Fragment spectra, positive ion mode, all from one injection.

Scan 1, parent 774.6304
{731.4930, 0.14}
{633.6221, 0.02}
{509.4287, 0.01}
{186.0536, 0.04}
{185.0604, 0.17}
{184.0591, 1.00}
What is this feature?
Ion formula probably C44H87NO7P+. The selected precursor is its M+2 isotope peak. Eluted at 21.9 min.

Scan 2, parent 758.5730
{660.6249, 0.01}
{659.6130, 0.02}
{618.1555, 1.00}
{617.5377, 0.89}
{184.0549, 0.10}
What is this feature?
Ion formula probably C42H81NO8P+. This scan alone may not settle the call. Much of the strong signal is not assigned to this ion. Eluted at 21.9 min.

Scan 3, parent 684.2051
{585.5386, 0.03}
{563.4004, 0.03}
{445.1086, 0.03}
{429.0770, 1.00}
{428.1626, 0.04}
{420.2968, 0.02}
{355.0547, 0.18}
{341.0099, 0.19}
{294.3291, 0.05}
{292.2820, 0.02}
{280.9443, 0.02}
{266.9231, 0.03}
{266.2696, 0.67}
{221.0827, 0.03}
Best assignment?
Reads as siloxane background ion. This scan alone may not settle the call. (p = 0.93). Eluted at 22.0 min.

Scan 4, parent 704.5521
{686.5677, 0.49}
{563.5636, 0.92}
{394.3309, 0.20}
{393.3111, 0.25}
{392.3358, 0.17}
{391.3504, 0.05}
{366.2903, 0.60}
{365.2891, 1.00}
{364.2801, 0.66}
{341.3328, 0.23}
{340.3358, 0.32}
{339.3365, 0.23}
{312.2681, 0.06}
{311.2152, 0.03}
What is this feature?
Ion formula probably C39H77NO7P+. The selected precursor is its M+2 isotope peak. Eluted at 22.0 min.

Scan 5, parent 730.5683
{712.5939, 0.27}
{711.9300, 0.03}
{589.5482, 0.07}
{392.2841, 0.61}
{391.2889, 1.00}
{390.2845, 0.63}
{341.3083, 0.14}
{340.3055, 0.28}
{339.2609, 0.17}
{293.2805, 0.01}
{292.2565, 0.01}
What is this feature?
Ion formula probably C41H79NO7P+. The selected precursor is its M+2 isotope peak. Eluted at 22.1 min.

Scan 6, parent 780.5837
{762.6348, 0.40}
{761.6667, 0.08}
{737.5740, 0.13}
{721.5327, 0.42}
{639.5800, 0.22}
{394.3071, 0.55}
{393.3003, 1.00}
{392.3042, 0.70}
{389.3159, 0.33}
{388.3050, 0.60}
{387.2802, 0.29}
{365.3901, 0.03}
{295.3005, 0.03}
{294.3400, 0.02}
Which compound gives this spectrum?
The ion is C45H81NO7P+. The selected precursor is its M+2 isotope peak. Eluted at 22.1 min.

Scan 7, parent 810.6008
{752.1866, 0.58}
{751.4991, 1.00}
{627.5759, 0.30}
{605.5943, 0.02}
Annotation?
The ion is C44H86NNaO8P+. This scan alone may not settle the call. Much of the strong signal is not assigned to this ion. Eluted at 22.2 min.

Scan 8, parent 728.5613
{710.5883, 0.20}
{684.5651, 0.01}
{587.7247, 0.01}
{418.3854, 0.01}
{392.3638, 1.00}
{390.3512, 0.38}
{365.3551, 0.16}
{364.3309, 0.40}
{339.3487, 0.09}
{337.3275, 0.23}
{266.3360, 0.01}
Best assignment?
Ion formula probably C41H79NO7P+. This scan alone may not settle the call. Eluted at 22.2 min.

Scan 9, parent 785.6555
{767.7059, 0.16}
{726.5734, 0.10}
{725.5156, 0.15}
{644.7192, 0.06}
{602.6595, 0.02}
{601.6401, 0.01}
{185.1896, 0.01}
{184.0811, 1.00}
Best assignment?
Ion formula probably C45H90N2O6P+. This scan alone may not settle the call. Eluted at 22.3 min.

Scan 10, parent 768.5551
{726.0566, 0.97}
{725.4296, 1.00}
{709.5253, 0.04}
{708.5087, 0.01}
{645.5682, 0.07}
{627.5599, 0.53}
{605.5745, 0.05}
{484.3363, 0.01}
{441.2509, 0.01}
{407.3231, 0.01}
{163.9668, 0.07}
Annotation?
The ion is C41H80NNaO8P+. This scan alone may not settle the call. Much of the strong signal is not assigned to this ion. Eluted at 22.4 min.

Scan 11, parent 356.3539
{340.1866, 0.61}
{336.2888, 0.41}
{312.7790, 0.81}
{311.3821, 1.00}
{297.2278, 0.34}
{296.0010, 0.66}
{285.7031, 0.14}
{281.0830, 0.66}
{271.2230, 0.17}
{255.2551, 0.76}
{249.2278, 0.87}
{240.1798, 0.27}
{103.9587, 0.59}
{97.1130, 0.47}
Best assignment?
Ion formula probably C22H46NO2+. Much of the strong signal is not assigned to this ion. Eluted at 22.5 min.

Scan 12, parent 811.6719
{793.7858, 0.19}
{792.9365, 0.01}
{752.6271, 0.27}
{751.5847, 0.53}
{670.6396, 0.02}
{628.7717, 0.06}
{627.6311, 0.08}
{605.6520, 0.01}
{184.0641, 1.00} "C11H8N2O+•"
Annotation?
Likely the lipid SM 42:3;O2 (C47H91N2O6P, [M+H]+). This scan alone may not settle the call. (p = 0.76). Eluted at 22.5 min.

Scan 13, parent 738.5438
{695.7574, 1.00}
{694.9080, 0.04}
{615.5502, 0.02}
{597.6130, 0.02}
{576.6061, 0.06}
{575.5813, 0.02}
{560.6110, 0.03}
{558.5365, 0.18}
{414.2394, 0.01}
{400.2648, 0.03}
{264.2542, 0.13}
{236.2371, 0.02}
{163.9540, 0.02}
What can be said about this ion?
The ion is C40H78NNaO7P+. This scan alone may not settle the call. Much of the strong signal is not assigned to this ion. Eluted at 22.7 min.

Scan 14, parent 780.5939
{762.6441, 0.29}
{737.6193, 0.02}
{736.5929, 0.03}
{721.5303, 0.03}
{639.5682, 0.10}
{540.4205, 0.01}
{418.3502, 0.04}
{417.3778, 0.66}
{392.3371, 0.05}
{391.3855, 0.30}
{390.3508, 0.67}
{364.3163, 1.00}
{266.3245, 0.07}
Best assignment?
Ion formula probably C45H83NO7P+. This scan alone may not settle the call. Eluted at 22.7 min.

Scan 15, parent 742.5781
{724.5389, 0.31}
{699.5940, 0.05}
{683.5091, 0.09}
{418.2704, 0.07}
{406.2930, 0.16}
{404.2849, 1.00}
{390.2801, 0.54} "C27H36NO+"
{378.2805, 0.32} "C26H36NO+"
{376.2737, 0.08}
{365.2889, 0.13}
{364.2802, 0.05}
{353.3318, 0.15}
{339.2938, 0.22} "C24H37N+•"
{337.3275, 0.03}
Annotation?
Ion formula probably C42H81NO7P+. This scan alone may not settle the call. (p = 0.90). Eluted at 22.7 min.

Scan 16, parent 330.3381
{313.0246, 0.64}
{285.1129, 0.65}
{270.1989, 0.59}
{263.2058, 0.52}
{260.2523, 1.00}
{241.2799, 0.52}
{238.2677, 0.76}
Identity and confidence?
Ion formula probably C20H44NO2+. Much of the strong signal is not assigned to this ion. Eluted at 22.7 min.

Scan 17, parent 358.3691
{341.3177, 0.16}
{340.3579, 1.00} "C22H46NO+ loss of H2O"
{313.3817, 0.04}
{300.3072, 0.02}
{277.0826, 0.04}
{272.2816, 0.03}
{266.3144, 0.12}
{174.1350, 0.06}
{145.1768, 0.05}
{132.0524, 0.04}
{116.1569, 0.04}
{88.0988, 0.03}
{86.9816, 0.01}
Which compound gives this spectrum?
Ion formula probably C22H48NO2+. Likely class: Fatty Acyls. This scan alone may not settle the call. (p = 0.69). Eluted at 22.8 min.

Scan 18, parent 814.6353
{797.7649, 0.03}
{796.7905, 0.04}
{771.5130, 0.15}
{756.5796, 0.05}
{755.5068, 0.07}
{754.5795, 0.09} "C43H81NO7P+ loss of C3H8O"
{753.4735, 0.03}
{726.5725, 0.02}
{691.6338, 0.02}
{673.5173, 0.03}
{629.6356, 0.06}
{207.9790, 0.01}
{184.8851, 0.02}
{184.0147, 1.00}
Which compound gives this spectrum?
Ion formula probably C46H89NO8P+. This scan alone may not settle the call. (p = 0.75). Eluted at 22.8 min.

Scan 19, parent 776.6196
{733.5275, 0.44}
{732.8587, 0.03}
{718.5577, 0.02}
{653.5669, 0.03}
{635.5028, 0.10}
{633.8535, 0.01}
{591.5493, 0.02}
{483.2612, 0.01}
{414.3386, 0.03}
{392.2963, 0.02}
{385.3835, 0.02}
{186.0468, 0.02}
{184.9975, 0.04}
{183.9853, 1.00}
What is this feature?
Ion formula probably C43H87NO8P+. This scan alone may not settle the call. Much of the strong signal is not assigned to this ion. Eluted at 22.8 min.

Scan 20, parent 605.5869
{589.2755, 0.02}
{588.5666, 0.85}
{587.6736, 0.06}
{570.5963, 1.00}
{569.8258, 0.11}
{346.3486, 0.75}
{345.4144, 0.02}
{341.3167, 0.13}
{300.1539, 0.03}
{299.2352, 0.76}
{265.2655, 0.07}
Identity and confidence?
Reads as inorganic or metal-containing ion. This scan alone may not settle the call. (p = 0.78). Eluted at 22.8 min.

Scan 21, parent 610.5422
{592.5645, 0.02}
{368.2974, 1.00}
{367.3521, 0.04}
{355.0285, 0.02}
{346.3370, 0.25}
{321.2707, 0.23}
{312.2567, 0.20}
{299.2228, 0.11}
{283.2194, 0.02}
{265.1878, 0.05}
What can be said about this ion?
Ion formula probably C37H72NO5+. This scan alone may not settle the call. Eluted at 22.8 min.

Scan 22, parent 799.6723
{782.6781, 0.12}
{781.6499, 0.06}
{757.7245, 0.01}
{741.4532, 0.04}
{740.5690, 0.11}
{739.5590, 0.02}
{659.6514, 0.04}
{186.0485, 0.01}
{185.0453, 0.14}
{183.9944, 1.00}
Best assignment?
Ion formula probably C46H92N2O6P+. This scan alone may not settle the call. Eluted at 22.8 min.

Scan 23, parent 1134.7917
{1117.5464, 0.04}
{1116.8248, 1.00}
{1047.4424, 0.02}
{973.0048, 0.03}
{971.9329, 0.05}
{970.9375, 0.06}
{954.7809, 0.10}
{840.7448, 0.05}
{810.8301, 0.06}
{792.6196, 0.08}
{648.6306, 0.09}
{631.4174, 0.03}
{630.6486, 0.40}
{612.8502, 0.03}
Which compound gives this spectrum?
Ion formula probably C60H112NO18+. This scan alone may not settle the call. Eluted at 22.9 min.

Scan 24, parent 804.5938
{786.5920, 0.16}
{761.5854, 0.09} "C46H82O6P+ loss of HNCO"
{760.5959, 0.28}
{759.8456, 0.04}
{680.6281, 0.03}
{663.6596, 0.03}
{662.5682, 0.04}
{510.2742, 0.01}
{420.3372, 1.00}
{415.3467, 0.02}
{414.2736, 0.01}
{385.2765, 0.33} "C25H37O3+"
{185.0319, 0.04}
{184.0298, 0.22} "C8H9O3P+•"
Identity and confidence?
The ion is C47H83NO7P+. Likely class: Glycerophospholipids. This scan alone may not settle the call. (p = 0.97). Eluted at 22.9 min.

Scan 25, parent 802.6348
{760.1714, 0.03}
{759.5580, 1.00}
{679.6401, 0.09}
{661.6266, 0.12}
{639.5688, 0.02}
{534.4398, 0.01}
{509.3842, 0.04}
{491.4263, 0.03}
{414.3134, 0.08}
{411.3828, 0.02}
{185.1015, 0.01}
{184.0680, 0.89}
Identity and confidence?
Ion formula probably C45H89NO8P+. This scan alone may not settle the call. Much of the strong signal is not assigned to this ion. Eluted at 23.0 min.

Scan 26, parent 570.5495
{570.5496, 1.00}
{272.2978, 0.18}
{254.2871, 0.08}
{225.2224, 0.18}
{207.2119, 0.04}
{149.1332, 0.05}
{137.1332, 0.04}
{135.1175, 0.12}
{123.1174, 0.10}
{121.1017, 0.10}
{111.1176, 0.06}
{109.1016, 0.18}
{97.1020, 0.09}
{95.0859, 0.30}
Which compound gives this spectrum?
Low-mass fragments fit 149.1332 C11H17+, 137.1332 C10H17+, 135.1175 C10H15+, 123.1174 C9H15+, 121.1017 C9H13+, 111.1176 C8H15+, 109.1016 C8H13+, 97.1020 C7H13+, 95.0859 C7H11+. No confident formula. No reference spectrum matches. Eluted at 23.0 min.

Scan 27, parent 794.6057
{794.6077, 0.09} "C44H86NNaO7P+ (precursor)"
{735.5336, 0.72} "C41H77NaO7P+ loss of C3H9N"
{653.5511, 0.12}
{631.5693, 0.07} "C41H75O4+ loss of C3H11NNaO3P"
{611.5402, 0.15} "C39H72NaO3+ loss of C5H14NO4P"
{589.5584, 0.18} "C39H73O3+"
{307.3012, 0.27} "C21H39O+"
{164.0092, 0.10} "C2H8NNaO4P+"
{146.9825, 1.00} "C2H5NaO4P+"
{135.1176, 0.05} "C10H15+"
{121.1018, 0.05} "C9H13+"
{120.9667, 0.06}
{109.1017, 0.05} "C8H13+"
{95.0860, 0.06} "C7H11+"
Annotation?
Tentatively the lipid PC O-36:2 (C44H86NO7P, [M+Na]+). (p = 0.65). Eluted at 23.0 min.

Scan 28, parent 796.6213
{796.6188, 0.15} "C44H88NNaO7P+ (precursor)"
{737.5488, 1.00} "C41H79NaO7P+ loss of C3H9N"
{736.5393, 0.05}
{613.5565, 0.25}
{612.5669, 0.02}
{591.5738, 0.49} "C39H75O3+"
{308.3042, 0.01}
{307.3018, 0.01}
{293.2854, 0.01}
{184.0742, 0.03}
{164.0090, 0.01}
{146.9825, 0.63} "C2H5NaO4P+"
{97.1016, 0.02}
{95.0859, 0.01}
Identity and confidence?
Ion formula probably C44H88NNaO7P+. Likely class: Glycerophospholipids. (p = 0.80). Eluted at 23.0 min.

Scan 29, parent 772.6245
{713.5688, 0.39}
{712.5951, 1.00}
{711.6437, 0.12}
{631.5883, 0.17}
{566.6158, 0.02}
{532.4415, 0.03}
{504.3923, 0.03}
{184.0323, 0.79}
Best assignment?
Ion formula probably C44H87NO7P+. Eluted at 23.1 min.

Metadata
Organism: Homo sapiens
Mass spectrometer: LTQ Orbitrap Velos
Study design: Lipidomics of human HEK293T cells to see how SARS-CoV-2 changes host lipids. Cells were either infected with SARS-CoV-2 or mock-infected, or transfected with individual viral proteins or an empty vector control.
Time: 48 h
Strain: HEK293T
Material: cells
Treatment: viral protein NSP13 plasmid
Dataset: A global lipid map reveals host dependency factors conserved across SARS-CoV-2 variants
